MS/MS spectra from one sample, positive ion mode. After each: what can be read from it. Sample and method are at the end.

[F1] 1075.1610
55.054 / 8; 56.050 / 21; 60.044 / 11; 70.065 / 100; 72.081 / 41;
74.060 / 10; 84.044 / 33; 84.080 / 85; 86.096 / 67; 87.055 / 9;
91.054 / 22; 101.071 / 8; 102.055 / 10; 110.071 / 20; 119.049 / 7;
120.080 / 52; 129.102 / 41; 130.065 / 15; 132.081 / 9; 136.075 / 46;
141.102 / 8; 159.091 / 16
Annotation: Small ions: 120.080 C8H10N+, 91.054 C7H7+, 86.096 C5H12N+, 84.080 C5H10N+, 84.044 C4H6NO+, 72.081 C4H10N+, 70.065 C4H8N+, 56.050 C3H6N+. Often a marker: 120.080 (phenylalanine immonium), 91.054 (benzyl or tropylium), 86.096 (leucine or isoleucine immonium); isomers are possible. Retention time: 5.0 min.

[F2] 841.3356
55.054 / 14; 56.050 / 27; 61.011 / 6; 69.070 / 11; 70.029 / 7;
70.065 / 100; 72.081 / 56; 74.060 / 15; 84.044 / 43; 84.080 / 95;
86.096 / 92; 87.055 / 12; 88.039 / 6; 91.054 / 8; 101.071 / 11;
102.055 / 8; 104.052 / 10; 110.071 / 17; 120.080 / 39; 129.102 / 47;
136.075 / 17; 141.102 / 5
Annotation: Small ions: 120.080 C8H10N+, 86.096 C5H12N+, 84.080 C5H10N+, 84.044 C4H6NO+, 74.060 C3H8NO+, 72.081 C4H10N+, 70.065 C4H8N+, 56.050 C3H6N+. Often a marker: 120.080 (phenylalanine immonium), 86.096 (leucine or isoleucine immonium), 84.080 (lysine or pipecolate immonium); isomers are possible. Retention time: 4.9 min.

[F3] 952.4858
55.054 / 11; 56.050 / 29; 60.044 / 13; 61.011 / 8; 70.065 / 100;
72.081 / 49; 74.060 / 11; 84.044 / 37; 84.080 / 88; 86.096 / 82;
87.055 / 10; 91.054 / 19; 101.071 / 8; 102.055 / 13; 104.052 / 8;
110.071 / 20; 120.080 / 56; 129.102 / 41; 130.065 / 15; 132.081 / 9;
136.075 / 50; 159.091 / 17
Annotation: Small ions: 120.080 C8H10N+, 91.054 C7H7+, 86.096 C5H12N+, 84.080 C5H10N+, 84.044 C4H6NO+, 72.081 C4H10N+, 70.065 C4H8N+, 56.050 C3H6N+. Often a marker: 120.080 (phenylalanine immonium), 91.054 (benzyl or tropylium), 86.096 (leucine or isoleucine immonium); isomers are possible. Retention time: 5.0 min.

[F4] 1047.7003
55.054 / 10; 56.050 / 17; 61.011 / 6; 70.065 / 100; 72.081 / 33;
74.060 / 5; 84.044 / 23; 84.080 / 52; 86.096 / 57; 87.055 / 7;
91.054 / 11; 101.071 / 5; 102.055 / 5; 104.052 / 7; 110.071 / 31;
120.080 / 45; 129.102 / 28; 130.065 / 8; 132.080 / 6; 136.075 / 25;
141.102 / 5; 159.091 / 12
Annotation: Small ions: 159.091 C10H11N2+, 120.080 C8H10N+, 86.096 C5H12N+, 84.080 C5H10N+, 84.044 C4H6NO+, 72.081 C4H10N+, 70.065 C4H8N+, 56.050 C3H6N+. Often a marker: 120.080 (phenylalanine immonium), 86.096 (leucine or isoleucine immonium), 84.080 (lysine or pipecolate immonium); isomers are possible. Retention time: 5.0 min.

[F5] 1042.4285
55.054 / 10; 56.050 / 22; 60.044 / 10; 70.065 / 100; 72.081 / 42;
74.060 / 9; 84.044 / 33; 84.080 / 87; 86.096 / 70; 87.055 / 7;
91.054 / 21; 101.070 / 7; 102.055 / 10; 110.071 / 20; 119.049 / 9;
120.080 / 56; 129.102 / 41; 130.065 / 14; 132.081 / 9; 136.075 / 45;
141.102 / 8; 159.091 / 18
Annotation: Small ions: 120.080 C8H10N+, 91.054 C7H7+, 86.096 C5H12N+, 84.080 C5H10N+, 84.044 C4H6NO+, 72.081 C4H10N+, 70.065 C4H8N+, 56.050 C3H6N+. Often a marker: 120.080 (phenylalanine immonium), 91.054 (benzyl or tropylium), 86.096 (leucine or isoleucine immonium); isomers are possible. Retention time: 5.0 min.

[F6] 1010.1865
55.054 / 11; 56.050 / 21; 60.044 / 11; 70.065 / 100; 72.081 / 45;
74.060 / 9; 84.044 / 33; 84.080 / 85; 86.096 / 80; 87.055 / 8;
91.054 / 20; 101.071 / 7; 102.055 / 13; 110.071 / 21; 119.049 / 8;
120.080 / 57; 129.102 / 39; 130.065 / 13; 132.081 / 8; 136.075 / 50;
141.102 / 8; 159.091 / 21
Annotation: Small ions: 159.091 C10H11N2+, 120.080 C8H10N+, 86.096 C5H12N+, 84.080 C5H10N+, 84.044 C4H6NO+, 72.081 C4H10N+, 70.065 C4H8N+, 56.050 C3H6N+. Often a marker: 159.091 (tryptophan immonium), 120.080 (phenylalanine immonium), 86.096 (leucine or isoleucine immonium); isomers are possible. Retention time: 5.0 min.

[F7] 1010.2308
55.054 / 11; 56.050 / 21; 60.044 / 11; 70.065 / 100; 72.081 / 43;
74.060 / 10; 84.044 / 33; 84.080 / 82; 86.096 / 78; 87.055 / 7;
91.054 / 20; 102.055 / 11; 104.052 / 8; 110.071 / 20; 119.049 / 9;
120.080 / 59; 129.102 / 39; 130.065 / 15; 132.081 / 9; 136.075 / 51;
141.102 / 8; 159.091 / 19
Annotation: Small ions: 120.080 C8H10N+, 91.054 C7H7+, 86.096 C5H12N+, 84.080 C5H10N+, 84.044 C4H6NO+, 72.081 C4H10N+, 70.065 C4H8N+, 56.050 C3H6N+. Often a marker: 120.080 (phenylalanine immonium), 91.054 (benzyl or tropylium), 86.096 (leucine or isoleucine immonium); isomers are possible. Retention time: 5.0 min.

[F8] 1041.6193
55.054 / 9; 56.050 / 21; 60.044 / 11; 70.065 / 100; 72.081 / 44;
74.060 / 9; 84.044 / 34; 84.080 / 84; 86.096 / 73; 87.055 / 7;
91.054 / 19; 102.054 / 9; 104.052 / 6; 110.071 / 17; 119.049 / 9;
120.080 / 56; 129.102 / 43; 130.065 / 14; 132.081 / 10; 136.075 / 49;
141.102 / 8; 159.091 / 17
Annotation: Small ions: 120.080 C8H10N+, 91.054 C7H7+, 86.096 C5H12N+, 84.080 C5H10N+, 84.044 C4H6NO+, 72.081 C4H10N+, 70.065 C4H8N+, 56.050 C3H6N+. Often a marker: 120.080 (phenylalanine immonium), 91.054 (benzyl or tropylium), 86.096 (leucine or isoleucine immonium); isomers are possible. Retention time: 5.0 min.

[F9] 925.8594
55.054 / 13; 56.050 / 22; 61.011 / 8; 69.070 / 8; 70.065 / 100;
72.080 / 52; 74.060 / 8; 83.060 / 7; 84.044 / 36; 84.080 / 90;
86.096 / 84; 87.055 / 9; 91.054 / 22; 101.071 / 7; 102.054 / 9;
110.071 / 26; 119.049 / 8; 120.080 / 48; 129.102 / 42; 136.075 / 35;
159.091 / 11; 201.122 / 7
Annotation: Small ions: 120.080 C8H10N+, 91.054 C7H7+, 86.096 C5H12N+, 84.080 C5H10N+, 84.044 C4H6NO+, 72.080 C4H10N+, 70.065 C4H8N+, 56.050 C3H6N+. Often a marker: 120.080 (phenylalanine immonium), 91.054 (benzyl or tropylium), 86.096 (leucine or isoleucine immonium); isomers are possible. Retention time: 4.9 min.

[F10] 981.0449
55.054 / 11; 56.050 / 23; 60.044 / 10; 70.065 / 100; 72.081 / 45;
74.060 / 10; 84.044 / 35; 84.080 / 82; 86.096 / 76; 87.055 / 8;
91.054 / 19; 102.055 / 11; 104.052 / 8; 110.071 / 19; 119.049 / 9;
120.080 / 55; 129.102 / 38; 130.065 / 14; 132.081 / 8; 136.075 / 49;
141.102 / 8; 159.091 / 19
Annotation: Small ions: 159.091 C10H11N2+, 120.080 C8H10N+, 86.096 C5H12N+, 84.080 C5H10N+, 84.044 C4H6NO+, 72.081 C4H10N+, 70.065 C4H8N+, 56.050 C3H6N+. Often a marker: 159.091 (tryptophan immonium), 120.080 (phenylalanine immonium), 86.096 (leucine or isoleucine immonium); isomers are possible. Retention time: 4.9 min.

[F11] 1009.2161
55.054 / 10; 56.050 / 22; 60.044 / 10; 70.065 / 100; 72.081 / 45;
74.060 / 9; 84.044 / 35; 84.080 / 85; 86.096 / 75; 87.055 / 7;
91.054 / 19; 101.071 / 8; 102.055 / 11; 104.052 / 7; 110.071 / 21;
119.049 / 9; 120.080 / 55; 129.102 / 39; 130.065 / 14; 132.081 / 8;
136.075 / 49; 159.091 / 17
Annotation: Small ions: 120.080 C8H10N+, 91.054 C7H7+, 86.096 C5H12N+, 84.080 C5H10N+, 84.044 C4H6NO+, 72.081 C4H10N+, 70.065 C4H8N+, 56.050 C3H6N+. Often a marker: 120.080 (phenylalanine immonium), 91.054 (benzyl or tropylium), 86.096 (leucine or isoleucine immonium); isomers are possible. Retention time: 4.9 min.

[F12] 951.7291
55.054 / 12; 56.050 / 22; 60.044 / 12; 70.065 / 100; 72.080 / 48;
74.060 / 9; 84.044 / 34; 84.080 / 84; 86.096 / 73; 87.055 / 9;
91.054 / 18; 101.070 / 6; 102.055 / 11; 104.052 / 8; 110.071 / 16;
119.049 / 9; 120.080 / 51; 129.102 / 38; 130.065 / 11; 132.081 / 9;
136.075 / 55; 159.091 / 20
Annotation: Small ions: 159.091 C10H11N2+, 120.080 C8H10N+, 86.096 C5H12N+, 84.080 C5H10N+, 84.044 C4H6NO+, 72.080 C4H10N+, 70.065 C4H8N+, 56.050 C3H6N+. Often a marker: 159.091 (tryptophan immonium), 120.080 (phenylalanine immonium), 86.096 (leucine or isoleucine immonium); isomers are possible. Retention time: 4.9 min.

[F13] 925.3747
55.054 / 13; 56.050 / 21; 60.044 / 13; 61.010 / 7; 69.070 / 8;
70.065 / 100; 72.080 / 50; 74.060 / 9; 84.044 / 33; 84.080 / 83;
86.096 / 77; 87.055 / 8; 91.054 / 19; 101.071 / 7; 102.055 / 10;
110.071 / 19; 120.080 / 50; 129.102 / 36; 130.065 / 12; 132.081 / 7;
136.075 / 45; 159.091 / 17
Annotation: Small ions: 120.080 C8H10N+, 91.054 C7H7+, 86.096 C5H12N+, 84.080 C5H10N+, 84.044 C4H6NO+, 72.080 C4H10N+, 70.065 C4H8N+, 56.050 C3H6N+. Often a marker: 120.080 (phenylalanine immonium), 91.054 (benzyl or tropylium), 86.096 (leucine or isoleucine immonium); isomers are possible. Retention time: 4.9 min.

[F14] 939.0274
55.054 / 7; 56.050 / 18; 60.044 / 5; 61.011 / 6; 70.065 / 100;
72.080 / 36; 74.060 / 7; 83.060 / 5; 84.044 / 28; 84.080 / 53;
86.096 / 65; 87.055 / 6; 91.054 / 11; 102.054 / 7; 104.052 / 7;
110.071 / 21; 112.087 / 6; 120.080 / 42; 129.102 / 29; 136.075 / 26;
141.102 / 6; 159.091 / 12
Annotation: Small ions: 159.091 C10H11N2+, 120.080 C8H10N+, 86.096 C5H12N+, 84.080 C5H10N+, 84.044 C4H6NO+, 72.080 C4H10N+, 70.065 C4H8N+, 56.050 C3H6N+. Often a marker: 120.080 (phenylalanine immonium), 86.096 (leucine or isoleucine immonium), 84.080 (lysine or pipecolate immonium); isomers are possible. Retention time: 4.9 min.

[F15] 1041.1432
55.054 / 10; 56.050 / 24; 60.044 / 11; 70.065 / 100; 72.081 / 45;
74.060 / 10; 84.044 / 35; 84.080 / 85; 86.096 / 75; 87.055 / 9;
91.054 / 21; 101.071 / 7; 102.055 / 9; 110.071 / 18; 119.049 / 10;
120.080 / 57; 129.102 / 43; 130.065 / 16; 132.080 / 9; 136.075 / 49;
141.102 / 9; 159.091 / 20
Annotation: Small ions: 120.080 C8H10N+, 91.054 C7H7+, 86.096 C5H12N+, 84.080 C5H10N+, 84.044 C4H6NO+, 72.081 C4H10N+, 70.065 C4H8N+, 56.050 C3H6N+. Often a marker: 120.080 (phenylalanine immonium), 91.054 (benzyl or tropylium), 86.096 (leucine or isoleucine immonium); isomers are possible. Retention time: 5.0 min.

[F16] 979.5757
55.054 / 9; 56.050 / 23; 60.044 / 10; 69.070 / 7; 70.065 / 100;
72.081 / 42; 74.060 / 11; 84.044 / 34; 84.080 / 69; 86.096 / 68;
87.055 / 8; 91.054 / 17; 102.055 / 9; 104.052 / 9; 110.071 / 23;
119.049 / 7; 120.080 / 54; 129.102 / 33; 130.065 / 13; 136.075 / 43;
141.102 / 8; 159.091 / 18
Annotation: Small ions: 159.091 C10H11N2+, 120.080 C8H10N+, 86.096 C5H12N+, 84.080 C5H10N+, 84.044 C4H6NO+, 72.081 C4H10N+, 70.065 C4H8N+, 56.050 C3H6N+. Often a marker: 159.091 (tryptophan immonium), 120.080 (phenylalanine immonium), 86.096 (leucine or isoleucine immonium); isomers are possible. Retention time: 5.0 min.

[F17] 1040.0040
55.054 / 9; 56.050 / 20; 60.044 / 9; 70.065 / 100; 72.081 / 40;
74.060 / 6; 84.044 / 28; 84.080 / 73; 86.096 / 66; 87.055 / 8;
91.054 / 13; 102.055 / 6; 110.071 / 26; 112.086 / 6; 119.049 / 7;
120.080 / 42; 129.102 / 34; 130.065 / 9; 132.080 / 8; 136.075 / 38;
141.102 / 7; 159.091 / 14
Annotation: Small ions: 159.091 C10H11N2+, 120.080 C8H10N+, 86.096 C5H12N+, 84.080 C5H10N+, 84.044 C4H6NO+, 72.081 C4H10N+, 70.065 C4H8N+, 56.050 C3H6N+. Often a marker: 120.080 (phenylalanine immonium), 86.096 (leucine or isoleucine immonium), 84.080 (lysine or pipecolate immonium); isomers are possible. Retention time: 5.0 min.

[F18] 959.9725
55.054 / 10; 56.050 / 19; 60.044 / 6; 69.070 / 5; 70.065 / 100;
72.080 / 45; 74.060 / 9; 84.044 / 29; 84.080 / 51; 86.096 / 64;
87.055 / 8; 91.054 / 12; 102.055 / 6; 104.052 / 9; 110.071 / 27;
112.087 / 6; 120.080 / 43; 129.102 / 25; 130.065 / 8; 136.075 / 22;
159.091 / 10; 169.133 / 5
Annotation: Small ions: 120.080 C8H10N+, 91.054 C7H7+, 86.096 C5H12N+, 84.080 C5H10N+, 84.044 C4H6NO+, 72.080 C4H10N+, 70.065 C4H8N+, 56.050 C3H6N+. Often a marker: 120.080 (phenylalanine immonium), 86.096 (leucine or isoleucine immonium), 84.080 (lysine or pipecolate immonium); isomers are possible. Retention time: 4.9 min.

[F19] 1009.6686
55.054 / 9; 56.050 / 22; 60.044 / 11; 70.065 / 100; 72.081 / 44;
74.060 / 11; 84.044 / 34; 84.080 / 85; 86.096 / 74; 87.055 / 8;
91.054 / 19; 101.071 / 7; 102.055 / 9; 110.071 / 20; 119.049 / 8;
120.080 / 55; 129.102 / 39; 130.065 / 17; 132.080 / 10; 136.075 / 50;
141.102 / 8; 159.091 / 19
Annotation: Small ions: 159.091 C10H11N2+, 120.080 C8H10N+, 86.096 C5H12N+, 84.080 C5H10N+, 84.044 C4H6NO+, 72.081 C4H10N+, 70.065 C4H8N+, 56.050 C3H6N+. Often a marker: 159.091 (tryptophan immonium), 120.080 (phenylalanine immonium), 86.096 (leucine or isoleucine immonium); isomers are possible. Retention time: 5.0 min.

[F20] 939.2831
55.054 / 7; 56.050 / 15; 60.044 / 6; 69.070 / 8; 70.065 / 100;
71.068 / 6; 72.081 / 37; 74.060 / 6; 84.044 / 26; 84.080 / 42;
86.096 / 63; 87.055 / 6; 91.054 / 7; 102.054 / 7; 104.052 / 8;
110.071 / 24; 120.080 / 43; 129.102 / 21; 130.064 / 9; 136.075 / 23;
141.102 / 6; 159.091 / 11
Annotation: Small ions: 159.091 C10H11N2+, 120.080 C8H10N+, 86.096 C5H12N+, 84.080 C5H10N+, 84.044 C4H6NO+, 72.081 C4H10N+, 70.065 C4H8N+, 56.050 C3H6N+. Often a marker: 120.080 (phenylalanine immonium), 86.096 (leucine or isoleucine immonium), 84.080 (lysine or pipecolate immonium); isomers are possible. Retention time: 5.0 min.

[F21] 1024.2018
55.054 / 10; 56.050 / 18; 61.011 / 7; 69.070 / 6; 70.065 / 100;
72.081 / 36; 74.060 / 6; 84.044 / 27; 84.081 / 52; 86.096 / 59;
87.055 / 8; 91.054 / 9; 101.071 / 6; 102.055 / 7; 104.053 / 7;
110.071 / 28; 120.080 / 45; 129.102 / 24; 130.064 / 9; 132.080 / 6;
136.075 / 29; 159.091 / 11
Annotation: Small ions: 159.091 C10H11N2+, 120.080 C8H10N+, 86.096 C5H12N+, 84.081 C5H10N+, 84.044 C4H6NO+, 72.081 C4H10N+, 70.065 C4H8N+, 56.050 C3H6N+. Often a marker: 120.080 (phenylalanine immonium), 86.096 (leucine or isoleucine immonium), 84.081 (lysine or pipecolate immonium); isomers are possible. Retention time: 5.0 min.

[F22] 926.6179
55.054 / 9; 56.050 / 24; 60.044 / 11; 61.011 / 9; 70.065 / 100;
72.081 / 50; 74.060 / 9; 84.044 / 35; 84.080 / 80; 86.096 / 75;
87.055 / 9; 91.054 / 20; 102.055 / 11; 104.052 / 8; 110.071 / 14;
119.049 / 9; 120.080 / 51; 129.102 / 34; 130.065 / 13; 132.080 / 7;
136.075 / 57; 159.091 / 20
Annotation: Small ions: 120.080 C8H10N+, 91.054 C7H7+, 86.096 C5H12N+, 84.080 C5H10N+, 84.044 C4H6NO+, 72.081 C4H10N+, 70.065 C4H8N+, 56.050 C3H6N+. Often a marker: 120.080 (phenylalanine immonium), 91.054 (benzyl or tropylium), 86.096 (leucine or isoleucine immonium); isomers are possible. Retention time: 5.0 min.

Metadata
Species: Mus musculus
MS platform: Q Exactive
Method: Q Exactive
Material: feces
Strain: C57BL/6J
Project: Hyperglycemic Gut Antibiotic Resilience
Tags: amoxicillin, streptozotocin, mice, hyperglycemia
